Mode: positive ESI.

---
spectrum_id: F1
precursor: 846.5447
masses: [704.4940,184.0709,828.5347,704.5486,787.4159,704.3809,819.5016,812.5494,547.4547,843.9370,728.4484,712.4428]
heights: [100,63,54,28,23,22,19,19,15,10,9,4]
Ion formula probably C44H81NO12P+. (p = 0.65). tR 120 s.
Peak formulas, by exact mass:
- 184.0709 = C5H15NO4P+
- 704.3809 = C34H59NO12P+
- 828.5347 = C44H79NO11P+
Ranked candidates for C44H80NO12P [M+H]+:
- 0.13 CCCCCCCCCCCCCCCC(=O)OCC(COP(=O)([O-])OCC[N+](C)(C)C)OC(=O)CCCC=CCC1C2CC(OO2)C1C=CC(CCCCC)OO
- 0.06 CCC=CCC(O)C=CC1OC(O)CC(O)C1CC=CCCCC(=O)OC(COC(=O)CCCCCCCCCCCCCCC)COP(=O)([O-])OCC[N+](C)(C)C
- 0.81 none of these

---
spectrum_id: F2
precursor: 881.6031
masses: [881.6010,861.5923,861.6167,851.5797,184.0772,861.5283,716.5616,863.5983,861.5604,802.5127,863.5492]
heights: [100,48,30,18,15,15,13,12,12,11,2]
Mass differences fit H2O to 863.5983, HF to 861.5923. tR 128 s.

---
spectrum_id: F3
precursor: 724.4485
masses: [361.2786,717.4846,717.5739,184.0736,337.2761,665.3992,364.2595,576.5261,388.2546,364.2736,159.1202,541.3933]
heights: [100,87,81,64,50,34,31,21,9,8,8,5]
Likely the lipid PS O-31:3 (C37H68NO9P, [M+Na]+). Another ion of the same compound would help confirm this. (p = 0.75). tR 125 s.

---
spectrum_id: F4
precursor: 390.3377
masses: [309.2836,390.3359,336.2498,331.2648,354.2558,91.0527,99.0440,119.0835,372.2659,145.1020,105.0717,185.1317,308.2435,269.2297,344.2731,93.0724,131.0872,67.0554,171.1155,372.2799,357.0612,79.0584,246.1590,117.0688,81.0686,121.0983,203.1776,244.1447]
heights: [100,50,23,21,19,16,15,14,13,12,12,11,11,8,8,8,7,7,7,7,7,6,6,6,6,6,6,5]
Mass differences fit C3H9N to 331.2648. Fragments with one fitting formula: 67.0554 C5H7+. tR 128 s.

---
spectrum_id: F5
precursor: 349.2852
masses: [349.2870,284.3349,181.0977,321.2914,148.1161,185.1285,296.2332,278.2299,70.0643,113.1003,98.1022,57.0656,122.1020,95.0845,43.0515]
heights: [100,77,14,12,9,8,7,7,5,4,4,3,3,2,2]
Mass differences fit CO to 321.2914. Fragments with one fitting formula: 70.0643 C4H8N+. tR 127 s.

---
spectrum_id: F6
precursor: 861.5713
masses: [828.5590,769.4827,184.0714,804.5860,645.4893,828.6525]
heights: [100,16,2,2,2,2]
Ion formula probably C48H82N2O9P+. tR 128 s.

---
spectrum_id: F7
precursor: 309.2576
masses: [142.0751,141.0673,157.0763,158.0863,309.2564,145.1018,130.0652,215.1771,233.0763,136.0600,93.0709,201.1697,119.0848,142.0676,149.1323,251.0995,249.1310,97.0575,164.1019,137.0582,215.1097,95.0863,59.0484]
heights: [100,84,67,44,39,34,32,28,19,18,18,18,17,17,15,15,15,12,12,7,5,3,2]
Fragments with one fitting formula: 149.1323 C11H17+, 93.0709 C7H9+. tR 120 s.

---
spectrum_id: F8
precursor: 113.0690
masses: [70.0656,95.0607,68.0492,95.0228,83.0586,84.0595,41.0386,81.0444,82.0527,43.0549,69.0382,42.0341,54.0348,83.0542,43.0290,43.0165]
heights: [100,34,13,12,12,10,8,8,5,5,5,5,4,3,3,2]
Mass differences fit CH2O to 83.0586. Ranked ion formulas (unconfirmed): C5H9N2O+ (80% of fragment height). If right, neutral C5H8N2O, [M+H]+. Under C5H9N2O+: peaks explained: 95.0607 C5H7N2+, 83.0586 C4H7N2+, 81.0444 C4H5N2+, 70.0656 C4H8N+, 68.0492 C4H6N+, 54.0348 C3H4N+, 43.0549 C3H7+, 42.0341 C2H4N+, 41.0386 C3H5+. tR 121 s.

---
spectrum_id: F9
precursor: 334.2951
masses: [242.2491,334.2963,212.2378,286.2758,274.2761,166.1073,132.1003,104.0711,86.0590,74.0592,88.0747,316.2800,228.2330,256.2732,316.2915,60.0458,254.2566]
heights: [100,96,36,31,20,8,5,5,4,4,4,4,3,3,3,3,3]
Ion C18H40NO4+, likely [M+H]+ of C18H39NO4; structure open. (p = 0.90). tR 128 s.
Peak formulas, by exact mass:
- 86.0590 = C4H8NO+
- 104.0711 = C4H10NO2+
- 132.1003 = C6H14NO2+
- 166.1073 = C6H16NO4+
- 212.2378 = C14H30N+
- 242.2491 = C15H32NO+
- 334.2963 = precursor
Ranked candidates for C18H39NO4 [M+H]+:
- 0.12 CCCCCCCCCCCC[N+]([O-])(CCO)CCOCCO (in silico)
- 0.11 3-[2,3-dihydroxypropyl(dodecyl)amino]propane-1,2-diol, CCCCCCCCCCCCN(CC(O)CO)CC(O)CO
- 0.77 none of these

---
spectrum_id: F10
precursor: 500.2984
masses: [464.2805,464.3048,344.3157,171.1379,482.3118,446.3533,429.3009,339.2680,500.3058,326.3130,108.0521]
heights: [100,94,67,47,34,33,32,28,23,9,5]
[M+H]+ of C26H45NO6S; a weak lead is Taurodeoxycholic acid, CC(CCC(=O)NCCS(=O)(=O)O)C1CCC2C3CCC4CC(O)CCC4(C)C3CC(O)C12C or something close to it. (p = 0.66). tR 121 s.
Peak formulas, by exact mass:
- 171.1379 = C10H19O2+
- 344.3157 = C20H42NO3+
- 429.3009 = C24H45O4S+
- 464.2805 = C26H42NO4S+
- 500.3058 = precursor
Ranked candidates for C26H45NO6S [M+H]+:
- 0.33 Taurodeoxycholic acid, CC(CCC(=O)NCCS(=O)(=O)O)C1CCC2C3CCC4CC(O)CCC4(C)C3CC(O)C12C
- 0.67 none of these

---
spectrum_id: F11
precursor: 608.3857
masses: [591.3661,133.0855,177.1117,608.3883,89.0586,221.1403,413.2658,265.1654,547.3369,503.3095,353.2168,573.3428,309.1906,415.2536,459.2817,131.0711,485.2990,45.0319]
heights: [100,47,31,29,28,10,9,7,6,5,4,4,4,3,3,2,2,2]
Composition C26H58NO14+; not identified further. A better scan would help confirm this. (p = 0.92). tR 124 s.
Peak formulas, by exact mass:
- 89.0586 = C4H9O2+
- 133.0855 = C6H13O3+
- 177.1117 = C8H17O4+
- 608.3883 = precursor

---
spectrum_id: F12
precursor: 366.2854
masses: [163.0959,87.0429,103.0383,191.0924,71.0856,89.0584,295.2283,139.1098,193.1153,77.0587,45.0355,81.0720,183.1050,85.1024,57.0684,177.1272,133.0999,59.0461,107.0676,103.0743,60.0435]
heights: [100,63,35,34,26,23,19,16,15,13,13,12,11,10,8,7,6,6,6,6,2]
Fragments with one fitting formula: 89.0584 C4H9O2+, 87.0429 C4H7O2+, 85.1024 C6H13+, 77.0587 C3H9O2+, 71.0856 C5H11+, 57.0684 C4H9+. Commonly read as 89.0584 (polyethylene glycol unit), though other structures fit. Ranked ion formulas (unconfirmed): C18H40NO6+ (81% of fragment height). tR 124 s.

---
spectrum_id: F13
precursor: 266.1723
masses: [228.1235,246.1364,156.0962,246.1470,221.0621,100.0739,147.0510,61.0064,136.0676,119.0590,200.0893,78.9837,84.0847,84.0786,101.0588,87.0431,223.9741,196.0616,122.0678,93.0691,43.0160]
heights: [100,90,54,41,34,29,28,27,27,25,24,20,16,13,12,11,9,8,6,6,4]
Composition C13H25NNaO3+; not identified further. Another ion of the same compound would help confirm this. Some main peaks are unassigned, so the spectrum may be mixed. tR 123 s.

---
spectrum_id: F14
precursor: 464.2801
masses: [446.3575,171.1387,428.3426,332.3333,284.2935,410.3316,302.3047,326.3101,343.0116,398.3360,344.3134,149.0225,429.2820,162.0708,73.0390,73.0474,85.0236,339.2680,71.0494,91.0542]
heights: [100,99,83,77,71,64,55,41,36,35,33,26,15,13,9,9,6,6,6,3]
Fragments with one fitting formula: 171.1387 C10H19O2+, 73.0390 C2H5N2O+. tR 121 s.

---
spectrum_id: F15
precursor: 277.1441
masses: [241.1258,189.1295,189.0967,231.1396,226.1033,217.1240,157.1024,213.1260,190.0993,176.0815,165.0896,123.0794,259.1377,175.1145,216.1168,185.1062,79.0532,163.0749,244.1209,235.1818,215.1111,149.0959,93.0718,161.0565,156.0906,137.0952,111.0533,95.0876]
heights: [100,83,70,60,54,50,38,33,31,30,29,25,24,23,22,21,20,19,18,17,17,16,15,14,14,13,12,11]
Mass differences fit CH2O2 to 231.1396, C2H4O2 to 217.1240. tR 122 s.

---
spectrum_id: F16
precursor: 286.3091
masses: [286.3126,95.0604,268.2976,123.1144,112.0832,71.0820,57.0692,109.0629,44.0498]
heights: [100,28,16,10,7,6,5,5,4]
Mass differences fit H2O to 268.2976. Fragments with one fitting formula: 57.0692 C4H9+, 44.0498 C2H6N+. tR 120 s.

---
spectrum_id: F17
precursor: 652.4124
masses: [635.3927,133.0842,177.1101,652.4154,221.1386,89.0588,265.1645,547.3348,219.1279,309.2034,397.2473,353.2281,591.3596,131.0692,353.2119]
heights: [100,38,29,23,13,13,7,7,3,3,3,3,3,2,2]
Ion formula probably C28H62NO15+. A better scan would help confirm this. tR 123 s.

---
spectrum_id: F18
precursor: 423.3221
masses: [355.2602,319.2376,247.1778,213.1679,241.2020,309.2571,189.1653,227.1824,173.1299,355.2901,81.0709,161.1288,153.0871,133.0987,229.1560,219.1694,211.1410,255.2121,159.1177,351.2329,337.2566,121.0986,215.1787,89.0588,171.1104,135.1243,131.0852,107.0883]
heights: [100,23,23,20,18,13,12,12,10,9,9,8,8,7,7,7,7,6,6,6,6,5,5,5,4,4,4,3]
Mass differences fit C5H8 to 355.2602. Fragments with one fitting formula: 81.0709 C6H9+. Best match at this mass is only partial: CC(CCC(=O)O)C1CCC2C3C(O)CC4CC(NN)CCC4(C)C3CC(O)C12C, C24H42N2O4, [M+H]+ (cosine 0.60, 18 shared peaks). tR 120 s.

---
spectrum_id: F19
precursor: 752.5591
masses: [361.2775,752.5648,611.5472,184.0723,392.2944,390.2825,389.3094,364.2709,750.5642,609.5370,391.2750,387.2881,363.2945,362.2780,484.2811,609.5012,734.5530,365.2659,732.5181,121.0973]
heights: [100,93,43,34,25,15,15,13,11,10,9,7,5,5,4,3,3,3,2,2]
Mass differences fit C2H8NO4P to 611.5472. Ranked ion formulas (unconfirmed): C41H79NNaO9+ (91% of fragment height). tR 127 s.

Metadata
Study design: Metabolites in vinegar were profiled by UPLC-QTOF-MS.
Preparation in this study: UPLC-QTOF-MS of vinegar, positive mode.
Method: positive mode UPLC-QTOF
Run type: pooled QC
Project: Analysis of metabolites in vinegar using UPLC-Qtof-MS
Tags: vinegar
